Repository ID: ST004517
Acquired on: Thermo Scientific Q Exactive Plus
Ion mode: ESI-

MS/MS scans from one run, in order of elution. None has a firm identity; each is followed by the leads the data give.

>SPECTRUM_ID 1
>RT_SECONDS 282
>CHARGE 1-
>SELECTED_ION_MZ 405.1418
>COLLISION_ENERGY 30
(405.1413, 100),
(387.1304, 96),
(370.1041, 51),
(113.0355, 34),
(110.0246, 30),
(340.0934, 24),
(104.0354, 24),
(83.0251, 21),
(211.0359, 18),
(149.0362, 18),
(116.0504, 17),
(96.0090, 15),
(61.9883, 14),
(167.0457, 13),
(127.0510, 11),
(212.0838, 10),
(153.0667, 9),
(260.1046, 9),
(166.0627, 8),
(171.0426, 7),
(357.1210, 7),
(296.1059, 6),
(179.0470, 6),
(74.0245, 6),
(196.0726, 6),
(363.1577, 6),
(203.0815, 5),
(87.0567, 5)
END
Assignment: Neutral losses: H2O to 387.1304, H2O + NH3 to 370.1041. Candidate ion formulas, none certain: C18H21N4O7-, score 0.89. Under C18H21N4O7-: fragments: 387.1304 C18H19N4O6-, 370.1041 C18H16N3O6-, 357.1210 C17H17N4O5-, 340.0934 C17H14N3O5-, 260.1046 C13H14N3O3-, 211.0359 C8H7N2O5-, 196.0726 C8H10N3O3-, 179.0470 C8H7N2O3-, 167.0457 C7H7N2O3-, 166.0627 C7H8N3O2-, 153.0667 C7H9N2O2-, 149.0362 C7H5N2O2-, 127.0510 C5H7N2O2-, 116.0504 C8H6N-, 113.0355 C4H5N2O2-, 110.0246 C5H4NO2-, 104.0354 C3H6NO3-, 96.0090 C4H2NO2-, 87.0567 C3H7N2O-, 83.0251 C3H3N2O-, 74.0245 C2H4NO2-. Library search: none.

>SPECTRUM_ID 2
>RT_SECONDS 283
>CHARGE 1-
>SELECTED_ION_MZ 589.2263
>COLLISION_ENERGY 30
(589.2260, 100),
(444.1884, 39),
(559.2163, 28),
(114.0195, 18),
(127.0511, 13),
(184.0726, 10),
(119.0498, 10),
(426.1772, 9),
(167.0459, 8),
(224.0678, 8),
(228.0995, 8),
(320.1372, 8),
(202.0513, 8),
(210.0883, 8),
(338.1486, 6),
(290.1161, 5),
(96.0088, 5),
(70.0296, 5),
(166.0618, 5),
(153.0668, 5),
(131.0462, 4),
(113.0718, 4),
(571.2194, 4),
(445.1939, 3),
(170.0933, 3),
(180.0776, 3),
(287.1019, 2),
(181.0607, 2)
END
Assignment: Ion formula probably C26H33N6O10-. (p = 0.59).
Peaks:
- m/z 70.0296 C3H4NO-
- m/z 96.0088 C4H2NO2-
- m/z 113.0718 C5H9N2O-
- m/z 114.0195 C4H4NO3-
- m/z 119.0498 C8H7O-
- m/z 127.0511 C5H7N2O2-
- m/z 131.0462 C4H7N2O3-
- m/z 153.0668 C7H9N2O2-
- m/z 166.0618 C7H8N3O2-
- m/z 167.0459 C7H7N2O3-
- m/z 170.0933 C7H12N3O2-
- m/z 180.0776 C8H10N3O2-
- m/z 184.0726 C7H10N3O3-
- m/z 202.0513 C11H8NO3-
- m/z 210.0883 C9H12N3O3-
- m/z 224.0678 C9H10N3O4-
- m/z 228.0995 C9H14N3O4-
- m/z 290.1161 C16H18O5-•
- m/z 320.1372 C14H18N5O4-
- m/z 559.2163 C25H31N6O9-
- m/z 589.2260 precursor

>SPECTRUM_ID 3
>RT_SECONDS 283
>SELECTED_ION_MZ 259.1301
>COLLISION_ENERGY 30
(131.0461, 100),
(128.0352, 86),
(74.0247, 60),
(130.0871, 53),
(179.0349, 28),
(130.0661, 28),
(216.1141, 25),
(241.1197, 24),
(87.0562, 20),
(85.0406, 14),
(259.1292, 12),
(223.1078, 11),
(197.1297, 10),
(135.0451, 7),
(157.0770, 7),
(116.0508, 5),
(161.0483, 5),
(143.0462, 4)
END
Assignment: Tentatively gamma-Glutamylleucine, CC(C)CC(NC(=O)CCC(N)C(=O)O)C(=O)O or a related isomer (C11H20N2O5, [M-H]-). (p = 0.56).
Peaks:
- m/z 74.0247 C2H4NO2-
- m/z 85.0406 C3H5N2O-
- m/z 87.0562 C3H7N2O-
- m/z 116.0508 C8H6N-
- m/z 128.0352 C5H6NO3-
- m/z 130.0661 C9H8N-
- m/z 130.0871 C6H12NO2-
- m/z 131.0461 C4H7N2O3-
- m/z 135.0451 C8H7O2-
- m/z 143.0462 C5H7N2O3-
- m/z 157.0770 C10H9N2-
- m/z 197.1297 C10H17N2O2-
- m/z 223.1078 C11H15N2O3-
- m/z 241.1197 C11H17N2O4-
- m/z 259.1292 precursor
Candidates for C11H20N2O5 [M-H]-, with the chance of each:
- gamma-Glu-Ile, CCC(C)C(NC(=O)CCC(N)C(=O)O)C(=O)O 21%
- gamma-Glutamylleucine, CC(C)CC(NC(=O)CCC(N)C(=O)O)C(=O)O 17%
- 2-[[(4S)-4-amino-4-carboxybutanoyl]amino]hexanoic acid, CCCCC(NC(=O)CCC(N)C(=O)O)C(=O)O 7%
- Glu-Leu, CC(C)CC(NC(=O)C(N)CCC(=O)O)C(=O)O 4%
- other 51%

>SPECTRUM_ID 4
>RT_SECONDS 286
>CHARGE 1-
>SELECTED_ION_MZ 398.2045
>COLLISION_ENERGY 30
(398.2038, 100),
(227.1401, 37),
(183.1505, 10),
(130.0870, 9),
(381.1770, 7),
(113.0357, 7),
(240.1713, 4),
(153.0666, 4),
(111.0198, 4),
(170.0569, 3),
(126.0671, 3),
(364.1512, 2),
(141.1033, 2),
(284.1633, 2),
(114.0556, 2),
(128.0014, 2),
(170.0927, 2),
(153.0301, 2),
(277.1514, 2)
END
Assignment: Ion formula probably C17H28N5O6-. (p = 0.75).
Peaks:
- m/z 111.0198 C4H3N2O2-
- m/z 113.0357 C4H5N2O2-
- m/z 114.0556 C5H8NO2-
- m/z 126.0671 C5H8N3O-
- m/z 130.0870 C6H12NO2-
- m/z 141.1033 C7H13N2O-
- m/z 153.0301 C6H5N2O3-
- m/z 153.0666 C7H9N2O2-
- m/z 170.0569 C6H8N3O3-
- m/z 170.0927 C7H12N3O2-
- m/z 183.1505 C10H19N2O-
- m/z 227.1401 C11H19N2O3-
- m/z 240.1713 C12H22N3O2-
- m/z 277.1514 C10H21N4O5-
- m/z 381.1770 C17H25N4O6-
- m/z 398.2038 precursor

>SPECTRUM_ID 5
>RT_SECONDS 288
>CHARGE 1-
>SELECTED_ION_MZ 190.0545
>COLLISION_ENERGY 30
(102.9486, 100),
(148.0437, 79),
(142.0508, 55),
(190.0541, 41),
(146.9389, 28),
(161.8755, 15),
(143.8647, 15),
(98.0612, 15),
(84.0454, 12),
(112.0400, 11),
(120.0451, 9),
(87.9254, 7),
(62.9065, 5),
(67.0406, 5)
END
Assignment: The ion is C7H12NO3S-. Class: Carboxylic acids and derivatives. (p = 1.00).
Peaks:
- m/z 84.0454 C4H6NO-
- m/z 98.0612 C5H8NO-
- m/z 112.0400 C5H6NO2-
- m/z 120.0451 C7H6NO-
- m/z 142.0508 C6H8NO3-
- m/z 148.0437 C5H10NO2S-
- m/z 190.0541 precursor

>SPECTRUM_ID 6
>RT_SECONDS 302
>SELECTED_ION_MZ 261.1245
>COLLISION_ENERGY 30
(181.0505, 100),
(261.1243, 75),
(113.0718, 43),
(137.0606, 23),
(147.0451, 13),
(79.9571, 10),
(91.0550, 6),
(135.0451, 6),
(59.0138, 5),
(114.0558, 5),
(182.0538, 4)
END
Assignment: Ion formula probably C14H17N2O3-. The call may need more than this one scan. The spectrum may be mixed.

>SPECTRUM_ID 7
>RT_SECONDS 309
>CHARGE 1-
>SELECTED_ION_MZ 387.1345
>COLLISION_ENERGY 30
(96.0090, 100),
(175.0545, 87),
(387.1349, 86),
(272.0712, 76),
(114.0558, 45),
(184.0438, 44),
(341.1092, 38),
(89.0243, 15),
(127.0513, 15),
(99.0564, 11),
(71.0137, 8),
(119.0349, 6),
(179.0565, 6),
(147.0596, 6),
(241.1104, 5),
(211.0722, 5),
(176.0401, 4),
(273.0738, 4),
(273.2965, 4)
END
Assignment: Ion C15H23N4O6S-, likely [M-H]- of C15H24N4O6S; structure open. (p = 0.77).
Peaks:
- m/z 71.0137 C3H3O2-
- m/z 89.0243 C3H5O3-
- m/z 96.0090 C4H2NO2-
- m/z 99.0564 C4H7N2O-
- m/z 114.0558 C5H8NO2-
- m/z 119.0349 C4H7O4-
- m/z 127.0513 C5H7N2O2-
- m/z 147.0596 C5H11N2OS-
- m/z 184.0438 C8H10NO2S-
- m/z 211.0722 C9H11N2O4-
- m/z 272.0712 C10H14N3O4S-
- m/z 387.1349 precursor
Candidates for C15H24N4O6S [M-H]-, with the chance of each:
- CSCCC(NC=O)C(=O)NC(CC(N)=O)C(=O)N1CCCC1C(=O)O (in silico) 19%
- other 81%

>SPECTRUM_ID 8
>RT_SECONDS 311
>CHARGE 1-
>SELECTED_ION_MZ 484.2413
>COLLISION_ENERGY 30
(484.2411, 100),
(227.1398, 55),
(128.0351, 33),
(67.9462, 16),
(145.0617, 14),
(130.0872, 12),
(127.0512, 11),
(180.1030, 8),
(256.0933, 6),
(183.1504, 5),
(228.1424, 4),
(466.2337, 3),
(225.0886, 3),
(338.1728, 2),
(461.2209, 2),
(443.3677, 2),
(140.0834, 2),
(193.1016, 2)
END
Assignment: Ion formula probably C21H34N5O8-. (p = 0.60).
Peaks:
- m/z 127.0512 C5H7N2O2-
- m/z 128.0351 C5H6NO3-
- m/z 130.0872 C6H12NO2-
- m/z 140.0834 C6H10N3O-
- m/z 145.0617 C5H9N2O3-
- m/z 180.1030 C10H14NO2-
- m/z 183.1504 C10H19N2O-
- m/z 193.1016 C15H13-
- m/z 225.0886 C10H13N2O4-
- m/z 227.1398 C11H19N2O3-
- m/z 256.0933 C10H14N3O5-
- m/z 338.1728 C16H24N3O5-
- m/z 484.2411 precursor
